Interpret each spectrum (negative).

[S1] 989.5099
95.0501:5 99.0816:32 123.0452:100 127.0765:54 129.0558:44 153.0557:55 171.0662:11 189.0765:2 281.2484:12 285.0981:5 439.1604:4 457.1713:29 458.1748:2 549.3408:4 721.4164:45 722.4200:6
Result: By mass alone: 129.0558 C6H9O3-, 127.0765 C7H11O2-, 123.0452 C7H7O2-, 99.0816 C6H11O-. Collision energy 27.5.

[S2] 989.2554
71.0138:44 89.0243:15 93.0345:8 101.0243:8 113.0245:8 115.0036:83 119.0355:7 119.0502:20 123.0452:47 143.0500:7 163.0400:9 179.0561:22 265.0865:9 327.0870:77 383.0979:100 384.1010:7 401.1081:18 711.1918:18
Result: By mass alone: 123.0452 C7H7O2-, 119.0502 C8H7O-, 119.0355 C4H7O4-, 115.0036 C4H3O4-, 113.0245 C5H5O3-, 101.0243 C4H5O3-, 93.0345 C6H5O-, 89.0243 C3H5O3-, 71.0138 C3H3O2-. Collision energy 27.5.

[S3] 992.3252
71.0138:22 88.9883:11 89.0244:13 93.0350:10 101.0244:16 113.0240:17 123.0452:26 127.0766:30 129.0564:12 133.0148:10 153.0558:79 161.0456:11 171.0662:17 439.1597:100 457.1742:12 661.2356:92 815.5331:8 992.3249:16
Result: By mass alone: 153.0558 C8H9O3-, 129.0564 C6H9O3-, 127.0766 C7H11O2-, 123.0452 C7H7O2-, 101.0244 C4H5O3-, 93.0350 C6H5O-, 89.0244 C3H5O3-, 71.0138 C3H3O2-. Collision energy 27.5.

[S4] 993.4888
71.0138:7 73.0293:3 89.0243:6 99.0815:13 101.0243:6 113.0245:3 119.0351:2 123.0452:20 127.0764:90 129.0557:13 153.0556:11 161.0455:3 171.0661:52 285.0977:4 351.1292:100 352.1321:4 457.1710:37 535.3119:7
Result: By mass alone: 129.0557 C6H9O3-, 127.0764 C7H11O2-, 123.0452 C7H7O2-, 101.0243 C4H5O3-, 99.0815 C6H11O-, 89.0243 C3H5O3-, 71.0138 C3H3O2-. Collision energy 27.5.

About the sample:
Study organism: Bletilla striata
Mass spectrometer: Q Exactive
Title: Reference metabolome of Bletilla striata, several tissues, redundant spectra removed
